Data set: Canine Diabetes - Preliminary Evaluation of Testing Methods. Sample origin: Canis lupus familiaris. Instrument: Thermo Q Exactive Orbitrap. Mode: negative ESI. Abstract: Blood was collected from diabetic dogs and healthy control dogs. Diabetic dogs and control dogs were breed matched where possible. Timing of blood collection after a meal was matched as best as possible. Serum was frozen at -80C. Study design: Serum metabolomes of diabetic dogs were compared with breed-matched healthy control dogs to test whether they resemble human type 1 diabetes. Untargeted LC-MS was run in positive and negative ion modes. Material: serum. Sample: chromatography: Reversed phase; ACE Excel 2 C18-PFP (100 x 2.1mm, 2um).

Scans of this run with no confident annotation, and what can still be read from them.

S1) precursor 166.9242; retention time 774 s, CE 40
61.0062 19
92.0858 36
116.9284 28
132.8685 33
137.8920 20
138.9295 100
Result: Reads as inorganic or metal-containing ion.

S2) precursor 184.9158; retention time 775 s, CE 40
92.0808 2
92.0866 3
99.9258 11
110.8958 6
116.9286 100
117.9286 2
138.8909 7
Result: Reads as inorganic or metal-containing ion.

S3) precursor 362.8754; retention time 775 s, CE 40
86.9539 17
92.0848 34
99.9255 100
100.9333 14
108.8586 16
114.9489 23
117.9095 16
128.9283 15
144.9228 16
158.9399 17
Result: Reads as inorganic or metal-containing ion.

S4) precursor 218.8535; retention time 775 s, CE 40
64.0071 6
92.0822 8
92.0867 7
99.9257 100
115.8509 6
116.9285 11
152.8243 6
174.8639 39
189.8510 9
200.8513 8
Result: Reads as inorganic or metal-containing ion.

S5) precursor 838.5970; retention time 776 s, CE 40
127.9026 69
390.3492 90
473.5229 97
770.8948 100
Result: Ion formula probably C47H85NO9P-.

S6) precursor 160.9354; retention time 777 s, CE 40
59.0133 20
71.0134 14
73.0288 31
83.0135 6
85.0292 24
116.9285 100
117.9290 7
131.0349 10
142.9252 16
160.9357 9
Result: Reads as inorganic or metal-containing ion. The spectrum may be mixed.

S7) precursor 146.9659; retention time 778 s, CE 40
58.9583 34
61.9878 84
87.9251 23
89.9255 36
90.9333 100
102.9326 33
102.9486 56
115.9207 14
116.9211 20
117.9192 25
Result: Reads as inorganic or metal-containing ion. The spectrum may be mixed.

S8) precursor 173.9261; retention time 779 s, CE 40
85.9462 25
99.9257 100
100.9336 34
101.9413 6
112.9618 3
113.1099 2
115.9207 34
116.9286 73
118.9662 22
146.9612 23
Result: Reads as inorganic or metal-containing ion.

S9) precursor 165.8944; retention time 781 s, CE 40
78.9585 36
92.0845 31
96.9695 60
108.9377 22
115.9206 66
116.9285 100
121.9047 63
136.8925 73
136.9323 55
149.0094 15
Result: Reads as inorganic or metal-containing ion.

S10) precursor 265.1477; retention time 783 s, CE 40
92.0863 5
96.9599 100 HO4S-
265.1482 41 C12H25O4S- precursor
Result: [M-H]- of C12H26O4S; a weak lead is Dodecyl sulfate, CCCCCCCCCCCCOS(=O)(=O)O or something close to it.
Structure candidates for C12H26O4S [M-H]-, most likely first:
Dodecyl sulfate, CCCCCCCCCCCCOS(=O)(=O)O (0.54)
10-methylundecyl hydrogen sulfate, CC(C)CCCCCCCCCOS(=O)(=O)O (0.03)
something else (0.43)

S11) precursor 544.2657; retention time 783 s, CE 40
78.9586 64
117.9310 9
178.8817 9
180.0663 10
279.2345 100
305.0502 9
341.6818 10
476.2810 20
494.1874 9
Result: Ion formula probably C24H44NNaO9P-. This ion alone may not settle the call.

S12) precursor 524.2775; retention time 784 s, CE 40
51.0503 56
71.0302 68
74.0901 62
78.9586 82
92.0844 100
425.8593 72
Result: Composition C27H43NO7P-; not identified further. This scan alone may not settle the call. Some main peaks are unassigned, so the spectrum may be mixed.

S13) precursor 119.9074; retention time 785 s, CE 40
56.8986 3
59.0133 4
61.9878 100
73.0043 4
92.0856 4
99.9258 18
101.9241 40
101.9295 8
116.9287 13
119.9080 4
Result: Reads as inorganic or metal-containing ion.

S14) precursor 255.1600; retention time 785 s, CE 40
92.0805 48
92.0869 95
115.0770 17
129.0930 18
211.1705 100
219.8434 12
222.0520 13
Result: Ion formula probably C14H23O4-. Some main peaks are unassigned, so the spectrum may be mixed.

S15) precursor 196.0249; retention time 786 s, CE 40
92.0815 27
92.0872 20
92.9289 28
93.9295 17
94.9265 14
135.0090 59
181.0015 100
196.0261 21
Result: [M-H]- of C8H7NO5; best candidate, uncertain: 5-Nitrovanillin, COc1cc(C=O)cc([N+](=O)[O-])c1O.
Structure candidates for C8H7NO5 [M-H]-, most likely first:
5-Nitrovanillin, COc1cc(C=O)cc([N+](=O)[O-])c1O (0.55)
(4-hydroxy-3-methoxyphenyl)-nitromethanone, COc1cc(C(=O)[N+](=O)[O-])ccc1O (0.07)
something else (0.38)

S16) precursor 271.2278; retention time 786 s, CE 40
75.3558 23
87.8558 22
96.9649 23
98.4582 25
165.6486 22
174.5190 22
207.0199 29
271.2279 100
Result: Composition C16H31O3-; not identified further. This scan alone may not settle the call. Some main peaks are unassigned, so the spectrum may be mixed.

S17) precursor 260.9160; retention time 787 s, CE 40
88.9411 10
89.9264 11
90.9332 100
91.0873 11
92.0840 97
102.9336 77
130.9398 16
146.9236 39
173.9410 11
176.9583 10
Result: Reads as inorganic or metal-containing ion.

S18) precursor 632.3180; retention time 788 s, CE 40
50.9212 2
77.0125 2
92.0839 21
112.9856 100 C2H2NaO4-
279.2304 3
327.7157 2
358.9229 2
Result: Ion formula probably C28H52NNaO11P-. This ion alone may not settle the call.

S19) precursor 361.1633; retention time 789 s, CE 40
136.0895 70 C9H12O-•
192.1161 42 C12H16O2-•
193.1591 100 C13H21O-
203.8266 12
249.1859 25 C16H25O2-
278.0237 11
279.2767 12
293.1759 26 C17H25O4- (loss of CHNaO2)
Result: Ion C18H26NaO6-, likely [M-H+HCOONa]- of C17H26O4; structure open. This ion alone may not settle the call.

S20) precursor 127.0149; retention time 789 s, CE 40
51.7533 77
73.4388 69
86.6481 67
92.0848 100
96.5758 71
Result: Ion formula probably C4H3N2O3-. This scan alone may not settle the call. Some main peaks are unassigned, so the spectrum may be mixed.

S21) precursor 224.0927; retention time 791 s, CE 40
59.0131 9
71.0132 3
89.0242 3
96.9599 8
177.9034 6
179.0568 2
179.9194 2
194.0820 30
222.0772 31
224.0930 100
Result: Ion C11H14NO4-, likely [M-H]- of C11H15NO4; structure open.

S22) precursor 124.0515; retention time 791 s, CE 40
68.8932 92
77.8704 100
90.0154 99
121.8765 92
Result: Ion formula probably C5H6N3O-. Some main peaks are unassigned, so the spectrum may be mixed.

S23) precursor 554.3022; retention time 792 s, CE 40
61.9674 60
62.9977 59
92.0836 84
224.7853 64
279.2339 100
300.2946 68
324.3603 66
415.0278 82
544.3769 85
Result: Ion formula probably C26H50ClNO7P-. This scan alone may not settle the call. Some main peaks are unassigned, so the spectrum may be mixed.

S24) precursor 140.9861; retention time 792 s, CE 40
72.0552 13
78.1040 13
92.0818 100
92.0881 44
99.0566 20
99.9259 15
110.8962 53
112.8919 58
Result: Reads as inorganic or metal-containing ion. This scan alone may not settle the call.

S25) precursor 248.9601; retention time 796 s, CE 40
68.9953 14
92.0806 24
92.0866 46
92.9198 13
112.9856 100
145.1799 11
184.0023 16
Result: Reads as inorganic or metal-containing ion. This scan alone may not settle the call.

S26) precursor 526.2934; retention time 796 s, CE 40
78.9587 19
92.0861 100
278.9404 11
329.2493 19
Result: Ion formula probably C27H45NO7P-. Some main peaks are unassigned, so the spectrum may be mixed.

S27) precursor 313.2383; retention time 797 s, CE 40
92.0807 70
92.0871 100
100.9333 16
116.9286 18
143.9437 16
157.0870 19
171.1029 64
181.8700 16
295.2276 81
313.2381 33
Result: Ion formula probably C18H33O4-. Some main peaks are unassigned, so the spectrum may be mixed.

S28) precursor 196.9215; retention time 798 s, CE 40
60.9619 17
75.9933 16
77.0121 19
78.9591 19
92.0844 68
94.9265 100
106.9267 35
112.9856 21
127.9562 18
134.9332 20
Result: Reads as inorganic or metal-containing ion.

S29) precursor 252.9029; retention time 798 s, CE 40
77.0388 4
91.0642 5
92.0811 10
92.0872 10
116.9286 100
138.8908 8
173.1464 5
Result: Reads as inorganic or metal-containing ion.

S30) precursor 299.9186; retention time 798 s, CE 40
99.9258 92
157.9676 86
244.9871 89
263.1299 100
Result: Reads as inorganic or metal-containing ion.
